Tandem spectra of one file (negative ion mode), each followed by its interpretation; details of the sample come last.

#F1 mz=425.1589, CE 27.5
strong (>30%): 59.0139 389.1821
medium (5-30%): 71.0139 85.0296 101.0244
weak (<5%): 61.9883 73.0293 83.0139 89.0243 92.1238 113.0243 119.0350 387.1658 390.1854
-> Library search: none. No formula scored well. Losses from the precursor: HCl to 389.1821. Small ions: 101.0244 C4H5O3-, 85.0296 C4H5O2-, 71.0139 C3H3O2-, 59.0139 C2H3O2-.

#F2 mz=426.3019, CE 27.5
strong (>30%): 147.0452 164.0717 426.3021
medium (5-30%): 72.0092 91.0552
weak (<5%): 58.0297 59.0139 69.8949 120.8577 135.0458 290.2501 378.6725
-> Tentatively the lipid FA 18:2 amide of phenylalanine (C27H41NO3, [M-H]-). Estimated probability 0.58.
Annotated peaks: 72.0092: C2H2NO2-; 91.0552: C7H7-; 147.0452: C9H7O2-; 164.0717: C9H10NO2-; 426.3021: precursor

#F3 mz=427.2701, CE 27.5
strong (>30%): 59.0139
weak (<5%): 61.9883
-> Ion formula probably C23H39O7-. Estimated probability 0.67.
Annotated peaks: 59.0139: C2H3O2-

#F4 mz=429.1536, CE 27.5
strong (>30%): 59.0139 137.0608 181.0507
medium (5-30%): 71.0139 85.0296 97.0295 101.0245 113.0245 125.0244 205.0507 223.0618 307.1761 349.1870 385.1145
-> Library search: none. Formula candidates: C16H30O11P- (score 0.69, explains 95%). Under C16H30O11P-: main product ions: 349.1870 C16H29O8-, 307.1761 C14H27O7-, 223.0618 C11H11O5-, 205.0507 C11H9O4-, 181.0507 C9H9O4-, 137.0608 C8H9O2-, 125.0244 C6H5O3-, 113.0245 C5H5O3-, 101.0245 C4H5O3-, 97.0295 C5H5O2-, 85.0296 C4H5O2-, 71.0139 C3H3O2-, 59.0139 C2H3O2-.

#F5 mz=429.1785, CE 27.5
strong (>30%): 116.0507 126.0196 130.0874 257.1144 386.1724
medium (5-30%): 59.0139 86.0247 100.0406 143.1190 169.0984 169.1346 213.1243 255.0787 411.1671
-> Ion formula probably C21H25N4O6-. Estimated probability 0.57.
Annotated peaks: 59.0139: C2H3O2-; 86.0247: C3H4NO2-; 100.0406: C4H6NO2-; 116.0507: C8H6N-; 126.0196: C5H4NO3-; 130.0874: C6H12NO2-; 143.1190: C7H15N2O-; 169.0984: C8H13N2O2-; 169.1346: C9H17N2O-; 213.1243: C10H17N2O3-; 257.1144: C11H17N2O5-; 386.1724: C20H24N3O5-; 411.1671: C21H23N4O5-

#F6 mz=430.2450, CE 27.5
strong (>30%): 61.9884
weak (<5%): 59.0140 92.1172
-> Ion formula probably C21H36NO8-. Estimated probability 0.65.

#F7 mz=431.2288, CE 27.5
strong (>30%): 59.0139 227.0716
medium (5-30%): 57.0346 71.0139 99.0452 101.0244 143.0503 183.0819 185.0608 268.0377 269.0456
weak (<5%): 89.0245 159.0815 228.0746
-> Ion formula probably C21H35O9-. Estimated probability 0.80.
Annotated peaks: 57.0346: C3H5O-; 59.0139: C2H3O2-; 71.0139: C3H3O2-; 89.0245: C3H5O3-; 99.0452: C5H7O2-; 101.0244: C4H5O3-; 143.0503: C10H7O-; 183.0819: C13H11O-; 185.0608: C12H9O2-; 227.0716: C14H11O3-
Structure candidates for C21H36O9 [M-H]-, most likely first: C=C(C)C1(O)CC2C(C)(CCC(OC3OC(CO)C(O)C(O)C3O)C2(C)O)CC1O: 0.07; dictamnoside A, CC(C)(O)C1CCC23COC(C)(CCC2O)C3C1OC1OC(CO)C(O)C(O)C1O: 0.04; other: 0.89

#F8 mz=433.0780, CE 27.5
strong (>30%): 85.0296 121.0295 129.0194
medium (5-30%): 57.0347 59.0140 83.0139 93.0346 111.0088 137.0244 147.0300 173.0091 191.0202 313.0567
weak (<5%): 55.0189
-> Ion formula probably C20H17O11-. Estimated probability 0.83.
Annotated peaks: 55.0189: C3H3O-; 57.0347: C3H5O-; 59.0140: C2H3O2-; 83.0139: C4H3O2-; 85.0296: C4H5O2-; 93.0346: C6H5O-; 111.0088: C5H3O3-; 121.0295: C7H5O2-; 129.0194: C5H5O4-; 137.0244: C7H5O3-; 147.0300: C5H7O5-; 173.0091: C6H5O6-; 191.0202: C6H7O7-; 313.0567: C13H13O9-

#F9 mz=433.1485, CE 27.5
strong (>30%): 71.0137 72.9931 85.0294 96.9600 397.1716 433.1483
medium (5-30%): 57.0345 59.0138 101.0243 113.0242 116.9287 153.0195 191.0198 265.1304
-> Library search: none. No formula scored well. Losses from the precursor: HCl to 397.1716. Small ions: 113.0242 C5H5O3-, 101.0243 C4H5O3-, 85.0294 C4H5O2-, 72.9931 C2HO3-, 71.0137 C3H3O2-, 59.0138 C2H3O2-, 57.0345 C3H5O-.

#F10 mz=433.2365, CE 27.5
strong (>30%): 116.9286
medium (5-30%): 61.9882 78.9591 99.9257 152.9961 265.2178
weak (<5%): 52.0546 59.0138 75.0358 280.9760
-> Ion formula probably C21H38O7P-. Some main peaks are unassigned, so the spectrum may be mixed.

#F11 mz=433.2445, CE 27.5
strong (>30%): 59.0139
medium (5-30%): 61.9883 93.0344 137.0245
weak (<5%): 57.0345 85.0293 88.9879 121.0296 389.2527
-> Ion formula probably C21H37O9-. Estimated probability 0.67.
Annotated peaks: 59.0139: C2H3O2-; 93.0344: C6H5O-; 137.0245: C7H5O3-

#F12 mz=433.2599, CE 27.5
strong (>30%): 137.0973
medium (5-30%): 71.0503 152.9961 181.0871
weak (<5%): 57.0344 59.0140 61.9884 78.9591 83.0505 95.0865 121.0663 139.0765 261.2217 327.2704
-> Ion formula probably C25H37O6-. Estimated probability 0.88.
Annotated peaks: 71.0503: C4H7O-; 137.0973: C9H13O-; 181.0871: C10H13O3-; 261.2217: C18H29O-

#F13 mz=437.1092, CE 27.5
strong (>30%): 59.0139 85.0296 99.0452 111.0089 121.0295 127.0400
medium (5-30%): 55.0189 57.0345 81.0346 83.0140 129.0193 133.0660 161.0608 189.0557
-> Likely formula C20H22O11 ([M-H]-, ion C20H21O11-). Estimated probability 0.84.
Annotated peaks: 55.0189: C3H3O-; 57.0345: C3H5O-; 59.0139: C2H3O2-; 81.0346: C5H5O-; 83.0140: C4H3O2-; 85.0296: C4H5O2-; 99.0452: C5H7O2-; 111.0089: C5H3O3-; 121.0295: C7H5O2-; 127.0400: C6H7O3-; 129.0193: C5H5O4-; 133.0660: C9H9O-; 161.0608: C10H9O2-; 189.0557: C11H9O3-

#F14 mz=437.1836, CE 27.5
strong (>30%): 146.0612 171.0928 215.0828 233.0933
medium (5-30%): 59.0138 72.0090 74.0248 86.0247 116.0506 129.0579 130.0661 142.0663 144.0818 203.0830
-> Ion formula probably C23H25N4O5-. Estimated probability 0.67.
Annotated peaks: 59.0138: C2H3O2-; 72.0090: C2H2NO2-; 74.0248: C2H4NO2-; 86.0247: C3H4NO2-; 116.0506: C8H6N-; 130.0661: C9H8N-; 142.0663: C10H8N-; 144.0818: C10H10N-; 146.0612: C9H8NO-; 171.0928: C11H11N2-; 203.0830: C11H11N2O2-; 215.0828: C12H11N2O2-; 233.0933: C12H13N2O3-

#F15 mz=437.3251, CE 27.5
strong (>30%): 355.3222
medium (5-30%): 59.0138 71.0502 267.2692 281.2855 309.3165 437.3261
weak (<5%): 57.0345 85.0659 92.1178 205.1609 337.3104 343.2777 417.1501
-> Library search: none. No formula scored well. Small ions: 71.0502 C4H7O-, 59.0138 C2H3O2-.

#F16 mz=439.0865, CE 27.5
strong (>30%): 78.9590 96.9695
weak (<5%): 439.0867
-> Ion formula probably C12H24O15P-. Estimated probability 0.67.
Annotated peaks: 78.9590: O3P-; 96.9695: H2O4P-; 439.0867: precursor

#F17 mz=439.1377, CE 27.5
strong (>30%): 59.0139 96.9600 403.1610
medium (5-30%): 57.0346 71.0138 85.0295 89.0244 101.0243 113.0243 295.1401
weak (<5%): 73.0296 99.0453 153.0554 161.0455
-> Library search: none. No formula scored well. Losses from the precursor: HCl to 403.1610. Small ions: 113.0243 C5H5O3-, 101.0243 C4H5O3-, 89.0244 C3H5O3-, 85.0295 C4H5O2-, 71.0138 C3H3O2-, 59.0139 C2H3O2-, 57.0346 C3H5O-.

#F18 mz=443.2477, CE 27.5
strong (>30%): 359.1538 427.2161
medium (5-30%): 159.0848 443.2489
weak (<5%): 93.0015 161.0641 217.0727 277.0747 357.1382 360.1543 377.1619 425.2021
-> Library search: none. Formula candidates: C23H39O6S- (score 0.77, explains 84%). The first would be C23H40O6S as [M-H]-. Under C23H39O6S-: fragments: 427.2161 C22H35O6S-, 359.1538 C17H27O6S-, 159.0848 C8H15OS-.

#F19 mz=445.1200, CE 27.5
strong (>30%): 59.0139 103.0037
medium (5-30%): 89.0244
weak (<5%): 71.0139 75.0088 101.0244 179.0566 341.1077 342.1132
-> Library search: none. Formula candidates: C15H25O15- (score 0.76, explains 92%); C28H17N2O4- (score 0.11, explains 97%); C16H21N4O11- (score 0.08, explains 95%). Under C15H25O15-: fragment formulas: 103.0037 C3H3O4-, 89.0244 C3H5O3-, 59.0139 C2H3O2-.

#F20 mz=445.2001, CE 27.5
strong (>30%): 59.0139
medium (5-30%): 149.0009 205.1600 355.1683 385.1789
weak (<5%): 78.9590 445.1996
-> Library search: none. Formula candidates: C21H34O8P- (score 0.83, explains 100%). The first would be C21H35O8P as [M-H]-. Under C21H34O8P-: peaks explained: 385.1789 C19H30O6P-, 355.1683 C18H28O5P-, 205.1600 C14H21O-, 149.0009 C4H6O4P-, 78.9590 O3P-, 59.0139 C2H3O2-. Losses from the precursor: C2H4O2 to 385.1789.

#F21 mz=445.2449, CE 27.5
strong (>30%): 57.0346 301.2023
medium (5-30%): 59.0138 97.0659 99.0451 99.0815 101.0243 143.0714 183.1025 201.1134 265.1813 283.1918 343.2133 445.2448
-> Ion formula probably C22H37O9-. Estimated probability 0.59.
Annotated peaks: 57.0346: C3H5O-; 59.0138: C2H3O2-; 97.0659: C6H9O-; 99.0451: C5H7O2-; 99.0815: C6H11O-; 101.0243: C4H5O3-; 143.0714: C7H11O3-; 183.1025: C10H15O3-; 201.1134: C10H17O4-; 265.1813: C16H25O3-; 283.1918: C16H27O4-; 301.2023: C16H29O5-; 343.2133: C18H31O6-; 445.2448: precursor

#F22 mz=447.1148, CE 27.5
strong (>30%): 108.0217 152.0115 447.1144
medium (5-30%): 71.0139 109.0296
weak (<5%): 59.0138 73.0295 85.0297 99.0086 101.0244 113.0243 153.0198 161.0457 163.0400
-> Tentatively O=C(O)c1cc(OC2OC(CO)C(O)C(O)C2OC2OCC(O)(CO)C2O)ccc1O or a related isomer (C18H24O13, [M-H]-). Class: Organooxygen compounds. Estimated probability 0.64.
Annotated peaks: 71.0139: C3H3O2-; 108.0217: C6H4O2-•; 109.0296: C6H5O2-; 152.0115: C7H4O4-•; 447.1144: precursor
Structure candidates for C18H24O13 [M-H]-, most likely first: O=C(O)c1cc(OC2OC(CO)C(O)C(O)C2OC2OCC(O)(CO)C2O)ccc1O: 0.64; other: 0.36

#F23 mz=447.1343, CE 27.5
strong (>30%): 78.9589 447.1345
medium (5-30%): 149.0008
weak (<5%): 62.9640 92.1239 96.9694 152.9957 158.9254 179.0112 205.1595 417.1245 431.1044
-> Ion formula probably C19H29O8P2-. Estimated probability 0.57.
Annotated peaks: 78.9589: O3P-; 96.9694: H2O4P-; 149.0008: C4H6O4P-; 179.0112: C5H8O5P-; 205.1595: C14H21O-; 447.1345: precursor
Structure candidates for C19H30O8P2 [M-H]-, most likely first: CC(C)(C)c1ccc(OP2(=O)OCC3(COP(=O)(O)OC3)CO2)c(C(C)(C)C)c1: 0.47; other: 0.53

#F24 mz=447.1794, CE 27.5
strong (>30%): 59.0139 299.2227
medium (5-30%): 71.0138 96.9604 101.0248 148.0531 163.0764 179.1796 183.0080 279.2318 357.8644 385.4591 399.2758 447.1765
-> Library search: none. Formula candidates: C19H31N2O8S- (score 0.15, explains 79%). Small ions: 101.0248 C4H5O3-, 71.0138 C3H3O2-, 59.0139 C2H3O2-.

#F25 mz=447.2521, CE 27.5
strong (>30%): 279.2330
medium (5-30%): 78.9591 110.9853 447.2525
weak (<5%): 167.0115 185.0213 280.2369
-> Tentatively CCCCCC=CCC=CCCCCCCCC(=O)OCC(O)COP(=O)(O)OC or a related isomer (C22H41O7P, [M-H]-). Estimated probability 0.56.
Annotated peaks: 78.9591: O3P-; 110.9853: CH4O4P-; 279.2330: C18H31O2-; 447.2525: precursor
Structure candidates for C22H41O7P [M-H]-, most likely first: CCCCCC=CCC=CCCCCCCCC(=O)OCC(O)COP(=O)(O)OC: 0.56; CCCCCC=CCC=CCCCCCCCC(=O)OC(CO)COP(=O)(O)OC (in silico): 0.06; other: 0.38

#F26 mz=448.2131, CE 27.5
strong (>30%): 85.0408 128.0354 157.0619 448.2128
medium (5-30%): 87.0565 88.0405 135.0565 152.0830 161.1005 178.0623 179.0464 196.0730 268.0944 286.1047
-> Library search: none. Formula candidates: C19H34N3O7S- (score 0.34, explains 94%). Small ions: 157.0619 C6H9N2O3-, 152.0830 C7H10N3O-, 128.0354 C5H6NO3-, 88.0405 C3H6NO2-, 87.0565 C3H7N2O-, 85.0408 C3H5N2O-.

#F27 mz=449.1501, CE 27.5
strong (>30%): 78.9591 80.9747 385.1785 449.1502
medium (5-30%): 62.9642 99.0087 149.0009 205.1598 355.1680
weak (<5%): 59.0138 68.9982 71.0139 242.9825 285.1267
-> Likely formula C19H32O8P2 ([M-H]-, ion C19H31O8P2-). Estimated probability 0.71.
Annotated peaks: 59.0138: C2H3O2-; 68.9982: C3HO2-; 78.9591: O3P-; 80.9747: H2O3P-; 99.0087: C4H3O3-; 149.0009: C4H6O4P-; 205.1598: C14H21O-; 242.9825: C5H9O7P2-; 355.1680: C18H28O5P-; 449.1502: precursor

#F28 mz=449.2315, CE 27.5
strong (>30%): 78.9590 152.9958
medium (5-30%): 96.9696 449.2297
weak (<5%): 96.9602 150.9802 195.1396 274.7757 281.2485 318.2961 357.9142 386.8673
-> Tentatively the lipid LPA 18:2;O (C21H39O8P, [M-H]-). Estimated probability 0.94.
Annotated peaks: 78.9590: O3P-; 96.9696: H2O4P-; 152.9958: C3H6O5P-; 449.2297: precursor

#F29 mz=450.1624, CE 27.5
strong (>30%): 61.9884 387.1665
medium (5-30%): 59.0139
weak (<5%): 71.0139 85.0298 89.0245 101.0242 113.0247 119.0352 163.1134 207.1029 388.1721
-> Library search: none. Formula candidates: C18H28NO12- (score 0.79, explains 96%). Under C18H28NO12-: assigned ions: 89.0245 C3H5O3-, 59.0139 C2H3O2-.

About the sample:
Source given for the study: Glycine max
Acquired on: Q Exactive
Title: Reference metabolome of Glycine max, several tissues, redundant spectra removed
